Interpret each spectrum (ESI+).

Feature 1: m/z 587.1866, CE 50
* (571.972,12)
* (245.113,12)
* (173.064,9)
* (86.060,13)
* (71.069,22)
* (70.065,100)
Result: Low-mass fragments fit 86.060 C4H8NO+, 70.065 C4H8N+. Commonly read as 70.065 (proline immonium), though other structures fit. tR 10.4 min.

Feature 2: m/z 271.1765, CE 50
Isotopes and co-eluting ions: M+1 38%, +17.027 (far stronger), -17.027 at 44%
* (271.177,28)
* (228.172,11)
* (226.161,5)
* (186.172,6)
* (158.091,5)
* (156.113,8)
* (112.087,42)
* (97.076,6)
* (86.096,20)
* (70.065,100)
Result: Losses from the precursor: HNCO to 228.172. Low-mass fragments fit 156.113 C7H14N3O+, 112.087 C5H10N3+, 97.076 C5H9N2+, 86.096 C5H12N+, 70.065 C4H8N+. Commonly read as 86.096 (leucine or isoleucine immonium), 70.065 (proline immonium), though other structures fit. tR 10.8 min.

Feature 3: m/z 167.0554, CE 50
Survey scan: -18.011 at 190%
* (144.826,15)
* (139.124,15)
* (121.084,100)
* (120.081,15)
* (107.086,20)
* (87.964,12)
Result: Unassigned. tR 0.8 min.

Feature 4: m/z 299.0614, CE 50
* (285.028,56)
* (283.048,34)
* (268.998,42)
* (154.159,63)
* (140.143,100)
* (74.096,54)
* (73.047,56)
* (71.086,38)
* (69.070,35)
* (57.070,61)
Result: Low-mass fragments fit 74.096 C4H12N+, 71.086 C5H11+, 69.070 C5H9+, 57.070 C4H9+. The spectrum may be mixed. tR 0.8 min.

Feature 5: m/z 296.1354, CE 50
* (156.077,66) [C6H10N3O2+]
* (110.071,82) [C5H8N3+]
* (95.041,21)
* (70.065,100) [C4H8N+]
Result: Tentative composition C12H18N5O4+. tR 8.8 min.
Candidates for C12H17N5O4 [M+H]+, with the chance of each: NC(=O)N1CCCC1C(=O)OC(=O)C(N)Cc1cnc[nH]1, p=10%; none of these, p=90%

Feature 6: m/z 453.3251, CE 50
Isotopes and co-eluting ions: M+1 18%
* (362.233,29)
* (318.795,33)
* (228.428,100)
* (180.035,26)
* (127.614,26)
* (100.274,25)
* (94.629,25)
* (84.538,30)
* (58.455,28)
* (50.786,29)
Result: Tentative composition C22H46NO8+. The selected precursor is its M+1 isotope peak. tR 18.6 min.

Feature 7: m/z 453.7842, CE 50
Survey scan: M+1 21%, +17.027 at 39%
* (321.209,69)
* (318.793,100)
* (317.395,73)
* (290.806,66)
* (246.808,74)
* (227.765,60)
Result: Likely inorganic or metal-containing ion. tR 18.9 min.

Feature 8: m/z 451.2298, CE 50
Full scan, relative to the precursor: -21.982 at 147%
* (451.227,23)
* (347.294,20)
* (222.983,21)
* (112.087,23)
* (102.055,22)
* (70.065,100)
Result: Low-mass fragments fit 112.087 C5H10N3+, 102.055 C4H8NO2+, 70.065 C4H8N+. Commonly read as 70.065 (proline immonium), though other structures fit. tR 12.4 min.

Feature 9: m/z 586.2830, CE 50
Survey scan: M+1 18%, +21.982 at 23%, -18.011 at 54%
* (228.407,47)
* (86.060,11) [C4H8NO+]
* (84.081,11) [C5H10N+]
* (70.065,100) [C4H8N+]
Result: Ion formula C24H40N7O10+; adduct and structure open. Class: Polypeptides. A better scan would help confirm this. tR 10.6 min.

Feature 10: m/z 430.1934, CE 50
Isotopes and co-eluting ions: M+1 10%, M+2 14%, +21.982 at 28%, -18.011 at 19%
* (354.000,12)
* (323.665,10)
* (159.836,10)
* (133.934,10)
* (127.086,20) [C6H11N2O+]
* (72.081,12) [C4H10N+]
* (71.069,15)
* (70.065,100) [C4H8N+]
Result: C17H28N5O8+; most likely C17H27N5O8 as [M+H]+. No structure assigned. Class: Polypeptides. A better scan would help confirm this. tR 10.5 min.

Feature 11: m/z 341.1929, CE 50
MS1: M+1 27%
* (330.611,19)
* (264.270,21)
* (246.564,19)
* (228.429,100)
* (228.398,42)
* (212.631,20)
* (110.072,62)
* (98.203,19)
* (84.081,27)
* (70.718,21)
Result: Tentative composition C14H25N6O4+. Much of the strong signal is not assigned to this ion. tR 17.2 min.

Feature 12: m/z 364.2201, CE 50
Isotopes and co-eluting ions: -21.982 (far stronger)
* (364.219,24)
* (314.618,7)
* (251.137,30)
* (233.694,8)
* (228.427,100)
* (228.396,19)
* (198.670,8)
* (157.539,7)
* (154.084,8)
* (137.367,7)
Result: Tentative composition C17H31N3NaO4+. A better scan would help confirm this. Much of the strong signal is not assigned to this ion. tR 1.2 min.

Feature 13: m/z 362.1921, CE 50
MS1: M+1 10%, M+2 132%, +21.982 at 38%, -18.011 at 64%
* (228.456,24)
* (228.410,100)
* (187.144,77) [C9H19N2O2+]
* (113.733,20)
* (94.691,28)
* (86.097,97) [C5H12N+]
* (74.060,33) [C3H8NO+]
* (69.560,24)
Result: C15H28N3O7+; most likely C15H27N3O7 as [M+H]+. No structure assigned. Class: Polypeptides. tR 8.6 min.

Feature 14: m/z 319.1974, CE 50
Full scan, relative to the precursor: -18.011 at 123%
* (228.227,16)
* (212.778,15)
* (145.098,20)
* (130.088,15)
* (129.102,16) [C6H13N2O+]
* (84.081,100) [C5H10N+]
* (70.065,28) [C4H8N+]
* (63.092,14)
* (51.917,13)
Result: C13H27N4O5+; most likely C13H26N4O5 as [M+H]+. No structure assigned. A better scan would help confirm this. tR 13.7 min.

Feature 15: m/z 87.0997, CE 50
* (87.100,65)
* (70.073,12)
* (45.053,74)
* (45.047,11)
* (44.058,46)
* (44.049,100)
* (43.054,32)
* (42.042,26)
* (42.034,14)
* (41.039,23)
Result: Ion formula C5H12N+; adduct and structure open. The selected precursor is its M+1 isotope peak. tR 4.7 min.

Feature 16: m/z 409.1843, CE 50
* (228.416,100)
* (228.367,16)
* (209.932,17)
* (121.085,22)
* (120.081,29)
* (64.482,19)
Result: Ion formula C17H30KN4O5+; adduct and structure open. Another ion of the same compound would help confirm this. Much of the strong signal is not assigned to this ion. tR 5.3 min.

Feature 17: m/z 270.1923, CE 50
* (242.184,25)
* (225.161,62)
* (211.145,31) [C11H19N2O2+ (CH5N3 lost)]
* (141.102,28) [C7H13N2O+]
* (135.980,21)
* (113.107,29) [C6H13N2+]
* (112.076,100) [C6H10NO+]
* (98.060,29) [C5H8NO+]
* (86.096,44) [C5H12N+]
* (84.081,57) [C5H10N+]
Result: Tentative composition C12H24N5O2+. This spectrum alone may not be enough to confirm it. The spectrum may be mixed. tR 19.4 min.
Candidates for C12H23N5O2 [M+H]+, with the chance of each: cyclo(L-Leu-Arg), CC(C)CC1NC(=O)C(CCCNC(=N)N)NC1=O, p=17%; none of these, p=83%

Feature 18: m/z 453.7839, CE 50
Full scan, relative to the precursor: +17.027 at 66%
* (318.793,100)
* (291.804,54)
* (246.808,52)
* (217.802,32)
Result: Likely inorganic or metal-containing ion. tR 18.4 min.

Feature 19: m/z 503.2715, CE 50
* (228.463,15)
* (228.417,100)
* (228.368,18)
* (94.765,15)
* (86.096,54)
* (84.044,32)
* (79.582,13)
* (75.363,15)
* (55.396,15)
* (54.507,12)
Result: Tentative composition C22H39N4O9+. A better scan would help confirm this. Much of the strong signal is not assigned to this ion. tR 4.9 min.

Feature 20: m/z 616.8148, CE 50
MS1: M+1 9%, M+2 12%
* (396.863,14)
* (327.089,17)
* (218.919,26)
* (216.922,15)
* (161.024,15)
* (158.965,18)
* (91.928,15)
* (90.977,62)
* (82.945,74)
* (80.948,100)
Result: Likely inorganic or metal-containing ion. tR 8.4 min.

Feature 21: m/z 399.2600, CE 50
* (229.155,24) [C11H21N2O3+]
* (228.435,14)
* (228.404,23)
* (133.371,4)
* (112.227,4)
* (95.714,5)
* (72.081,13) [C4H10N+]
* (70.065,100) [C4H8N+]
Result: C19H35N4O5+; most likely C19H34N4O5 as [M+H]+. No structure assigned. tR 3.8 min.
Candidates for C19H34N4O5 [M+H]+, with the chance of each: CCC(C)C(NC(=O)C1CCCN1C(=O)C(NC(=O)C(C)N)C(C)C)C(=O)O, p=10%; CCC(C)C(NC(=O)C1CCCN1C(=O)C(C)NC(=O)C(N)C(C)C)C(=O)O (in silico), p=3%; none of these, p=87%

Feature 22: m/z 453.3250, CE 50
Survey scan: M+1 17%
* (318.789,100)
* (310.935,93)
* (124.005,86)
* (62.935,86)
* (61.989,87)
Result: Tentative composition C22H46NO8+. The selected precursor is its M+1 isotope peak. tR 19.7 min.

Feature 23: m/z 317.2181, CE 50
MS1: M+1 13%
* (312.593,6)
* (228.434,22)
* (228.402,26)
* (129.102,39) [C6H13N2O+]
* (117.727,6)
* (84.081,100) [C5H10N+]
* (83.264,6)
* (72.081,8) [C4H10N+]
* (71.406,6)
Result: C14H29N4O4+; most likely C14H28N4O4 as [M+H]+. No structure assigned. Class: Polypeptides. tR 11.9 min.

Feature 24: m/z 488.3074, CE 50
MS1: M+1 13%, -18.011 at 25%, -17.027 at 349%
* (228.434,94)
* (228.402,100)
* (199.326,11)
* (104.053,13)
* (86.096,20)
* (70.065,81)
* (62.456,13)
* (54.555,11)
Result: Ion formula C22H42N5O7+; adduct and structure open. Another ion of the same compound would help confirm this. Much of the strong signal is not assigned to this ion. tR 6.0 min.

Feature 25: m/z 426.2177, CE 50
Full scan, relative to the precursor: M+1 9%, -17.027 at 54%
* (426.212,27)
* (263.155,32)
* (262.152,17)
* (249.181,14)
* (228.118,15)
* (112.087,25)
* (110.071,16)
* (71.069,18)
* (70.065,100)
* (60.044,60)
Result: [M+H]+ of C18H28N6O6; a weak lead is Arg-Tyr-Ser, NC(N)=NCCCC(N)C(=O)NC(Cc1ccc(O)cc1)C(=O)NC(CO)C(=O)O or something close to it. Class: Polypeptides. The selected precursor is its M+1 isotope peak. tR 14.2 min.

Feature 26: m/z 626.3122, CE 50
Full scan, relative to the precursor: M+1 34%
* (470.227,9)
* (286.140,24)
* (189.087,24) [C7H13N2O4+]
* (171.077,17) [C7H11N2O3+]
* (155.081,8) [C7H11N2O2+]
* (143.082,15) [C6H11N2O2+]
* (127.086,13) [C6H11N2O+]
* (86.097,7) [C5H12N+]
* (86.060,39) [C4H8NO+]
* (70.065,100) [C4H8N+]
Result: C27H44N7O10+; most likely C27H43N7O10 as [M+H]+. No structure assigned. Class: Polypeptides. tR 9.8 min.

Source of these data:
Instrument: Thermo Orbitrap Exploris 240
Sample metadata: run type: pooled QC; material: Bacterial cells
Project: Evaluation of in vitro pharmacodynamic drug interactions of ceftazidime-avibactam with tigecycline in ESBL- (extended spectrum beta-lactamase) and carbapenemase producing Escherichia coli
